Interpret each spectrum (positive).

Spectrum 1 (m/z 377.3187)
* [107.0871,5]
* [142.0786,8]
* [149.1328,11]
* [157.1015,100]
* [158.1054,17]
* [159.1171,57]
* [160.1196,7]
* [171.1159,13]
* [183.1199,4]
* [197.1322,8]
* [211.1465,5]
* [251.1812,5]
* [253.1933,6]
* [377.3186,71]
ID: Tentative composition C28H41+. tR 7.2 min.
Peak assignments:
149.1328 C11H17+
157.1015 C12H13+
159.1171 C12H15+
197.1322 C15H17+ (C13H24 lost)
251.1812 C19H23+ (C9H18 lost)
377.3186 C28H41+ (precursor)

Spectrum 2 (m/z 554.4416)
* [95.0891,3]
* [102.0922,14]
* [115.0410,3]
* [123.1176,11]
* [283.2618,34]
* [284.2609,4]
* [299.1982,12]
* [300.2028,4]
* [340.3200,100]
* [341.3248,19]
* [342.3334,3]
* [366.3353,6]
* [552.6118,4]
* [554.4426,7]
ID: Fragments with one fitting formula: 123.1176 C9H15+, 102.0922 C5H12NO+. No confident formula. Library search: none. tR 7.2 min.

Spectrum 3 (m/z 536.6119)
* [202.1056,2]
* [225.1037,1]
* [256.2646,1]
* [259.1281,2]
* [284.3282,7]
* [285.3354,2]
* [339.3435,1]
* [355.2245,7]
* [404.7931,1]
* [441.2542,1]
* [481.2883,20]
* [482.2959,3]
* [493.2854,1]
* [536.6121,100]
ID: Tentative composition C37H78N+. tR 7.3 min.

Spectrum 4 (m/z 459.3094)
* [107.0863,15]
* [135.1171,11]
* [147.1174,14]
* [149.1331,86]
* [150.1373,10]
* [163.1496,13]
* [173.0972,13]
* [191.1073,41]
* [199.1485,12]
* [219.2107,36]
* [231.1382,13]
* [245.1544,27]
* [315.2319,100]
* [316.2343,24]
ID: Likely formula C28H42O5 ([M+H]+, ion C28H43O5+). tR 7.3 min.
Chance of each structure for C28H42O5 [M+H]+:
Chaxine B, CC(C)C(C)C=CC(C)C1CCC2C(=CC(=O)OC3(C)CCC(O)CC3=O)C(=O)CCC21C (0.19)
something else (0.81)
Peak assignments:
107.0863 C8H11+
135.1171 C10H15+
147.1174 C11H15+
149.1331 C11H17+
163.1496 C12H19+
173.0972 C12H13O+
191.1073 C12H15O2+
199.1485 C15H19+
219.2107 C16H27+
231.1382 C15H19O2+
245.1544 C16H21O2+
315.2319 C21H31O2+ (C7H12O3 lost)

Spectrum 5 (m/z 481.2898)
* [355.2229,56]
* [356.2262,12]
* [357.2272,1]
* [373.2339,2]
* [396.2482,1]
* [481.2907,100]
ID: Tentative composition C28H42NaO5+. A better scan would help confirm this. tR 7.3 min.

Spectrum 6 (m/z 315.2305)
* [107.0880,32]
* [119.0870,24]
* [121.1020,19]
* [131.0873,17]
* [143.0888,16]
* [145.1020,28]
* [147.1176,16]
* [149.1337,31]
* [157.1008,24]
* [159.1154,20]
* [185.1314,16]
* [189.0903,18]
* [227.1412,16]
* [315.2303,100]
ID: Fragments with one fitting formula: 149.1337 C11H17+, 147.1176 C11H15+, 121.1020 C9H13+, 119.0870 C9H11+. No confident formula. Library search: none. tR 7.3 min.

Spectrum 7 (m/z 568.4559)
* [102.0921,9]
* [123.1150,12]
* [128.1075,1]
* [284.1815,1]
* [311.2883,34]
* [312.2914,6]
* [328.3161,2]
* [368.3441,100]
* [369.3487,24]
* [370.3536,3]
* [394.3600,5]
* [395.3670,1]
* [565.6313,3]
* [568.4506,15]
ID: Tentative composition C33H62NO6+. A better scan would help confirm this. Much of the strong signal is not assigned to this ion. tR 7.3 min.

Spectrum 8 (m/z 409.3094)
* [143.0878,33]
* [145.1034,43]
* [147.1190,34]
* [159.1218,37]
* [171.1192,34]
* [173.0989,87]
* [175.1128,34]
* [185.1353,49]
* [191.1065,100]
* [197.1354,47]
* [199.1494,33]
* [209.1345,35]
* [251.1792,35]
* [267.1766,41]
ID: Tentative composition C28H41O2+. This ion alone may not settle the call. Much of the strong signal is not assigned to this ion. tR 7.4 min.

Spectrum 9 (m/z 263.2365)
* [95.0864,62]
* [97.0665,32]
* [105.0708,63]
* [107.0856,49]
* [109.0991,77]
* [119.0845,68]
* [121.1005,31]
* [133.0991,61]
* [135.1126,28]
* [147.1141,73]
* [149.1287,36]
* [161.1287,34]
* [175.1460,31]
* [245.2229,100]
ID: Fragments with one fitting formula: 107.0856 C8H11+, 105.0708 C8H9+, 95.0864 C7H11+. No confident formula. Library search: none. tR 7.4 min.

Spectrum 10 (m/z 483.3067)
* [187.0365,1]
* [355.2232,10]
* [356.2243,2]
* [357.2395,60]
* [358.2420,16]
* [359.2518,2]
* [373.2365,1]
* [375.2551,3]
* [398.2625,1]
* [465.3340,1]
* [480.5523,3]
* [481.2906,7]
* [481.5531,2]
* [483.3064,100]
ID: Tentative composition C28H44NaO5+. tR 7.4 min.
Chance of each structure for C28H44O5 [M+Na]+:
Chaxine D, CC(C)C(C)CCC(C)C1CCC2C(=CC(=O)OC3(C)CCC(O)CC3=O)C(=O)CCC21C (0.23)
something else (0.77)
Peak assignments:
355.2232 C21H32NaO3+ (C7H12O2 lost)
357.2395 C21H34NaO3+ (C7H10O2 lost)
375.2551 C23H35O4+ (C5H9NaO lost)
483.3064 C28H44NaO5+ (precursor)

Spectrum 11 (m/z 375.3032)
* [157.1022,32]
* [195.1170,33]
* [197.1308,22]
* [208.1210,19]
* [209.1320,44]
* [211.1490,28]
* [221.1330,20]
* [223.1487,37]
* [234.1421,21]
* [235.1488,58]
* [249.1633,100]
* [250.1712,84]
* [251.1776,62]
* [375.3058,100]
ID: Tentative composition C28H39+. A better scan would help confirm this. tR 7.5 min.
Peak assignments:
157.1022 C12H13+
195.1170 C15H15+ (C13H24 lost)
209.1320 C16H17+ (C12H22 lost)
211.1490 C16H19+ (C12H20 lost)
221.1330 C17H17+ (C11H22 lost)
223.1487 C17H19+ (C11H20 lost)
234.1421 C18H18+•
235.1488 C18H19+ (C10H20 lost)
249.1633 C19H21+ (C9H18 lost)
250.1712 C19H22+•
375.3058 C28H39+ (precursor)

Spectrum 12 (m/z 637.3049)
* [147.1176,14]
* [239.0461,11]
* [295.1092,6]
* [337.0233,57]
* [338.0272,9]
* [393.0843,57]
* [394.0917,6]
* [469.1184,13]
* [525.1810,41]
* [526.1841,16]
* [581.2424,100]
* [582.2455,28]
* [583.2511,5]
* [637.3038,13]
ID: Tentative composition C33H51O8P2+. tR 7.6 min.
Chance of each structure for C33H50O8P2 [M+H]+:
CC(C)(C)c1ccc(OP2(=O)OCC3(CO2)COP(=O)(Oc2ccc(C(C)(C)C)cc2C(C)(C)C)OC3)c(C(C)(C)C)c1 (0.47)
something else (0.53)
Peak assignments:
147.1176 C11H15+
469.1184 C21H27O8P2+ (C12H24 lost)
525.1810 C25H35O8P2+ (C8H16 lost)
581.2424 C29H43O8P2+ (C4H8 lost)
637.3038 C33H51O8P2+ (precursor)

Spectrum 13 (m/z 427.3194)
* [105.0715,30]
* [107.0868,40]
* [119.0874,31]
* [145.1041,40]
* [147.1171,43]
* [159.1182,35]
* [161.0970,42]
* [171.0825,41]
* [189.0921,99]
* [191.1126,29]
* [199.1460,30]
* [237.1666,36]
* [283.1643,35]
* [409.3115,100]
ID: Ion formula C28H43O3+; adduct and structure open. tR 7.6 min.

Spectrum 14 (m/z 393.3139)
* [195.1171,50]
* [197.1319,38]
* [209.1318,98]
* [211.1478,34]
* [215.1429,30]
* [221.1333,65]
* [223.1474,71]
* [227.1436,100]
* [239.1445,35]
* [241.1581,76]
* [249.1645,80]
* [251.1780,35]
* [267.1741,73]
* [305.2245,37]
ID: Tentative composition C28H41O+. tR 7.6 min.
Peak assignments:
195.1171 C15H15+ (C13H26O lost)
197.1319 C15H17+ (C13H24O lost)
209.1318 C16H17+ (C12H24O lost)
211.1478 C16H19+ (C12H22O lost)
215.1429 C15H19O+ (C13H22 lost)
221.1333 C17H17+ (C11H24O lost)
227.1436 C16H19O+ (C12H22 lost)
239.1445 C17H19O+ (C11H22 lost)
241.1581 C17H21O+ (C11H20 lost)
249.1645 C19H21+ (C9H20O lost)
267.1741 C19H23O+ (C9H18 lost)

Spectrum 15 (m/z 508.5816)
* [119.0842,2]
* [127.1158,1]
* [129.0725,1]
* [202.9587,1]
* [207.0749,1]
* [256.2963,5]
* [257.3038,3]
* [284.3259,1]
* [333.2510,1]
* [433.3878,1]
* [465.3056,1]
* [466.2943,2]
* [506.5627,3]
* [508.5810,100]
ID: Tentative composition C35H74N+. tR 7.6 min.

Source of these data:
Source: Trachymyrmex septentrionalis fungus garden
MS platform: maXis
Sample: material: fungus garden; method: C18 reversed phase, ESI positive, maXis Q-TOF; extract: dichloromethane:methanol 2:1
Study: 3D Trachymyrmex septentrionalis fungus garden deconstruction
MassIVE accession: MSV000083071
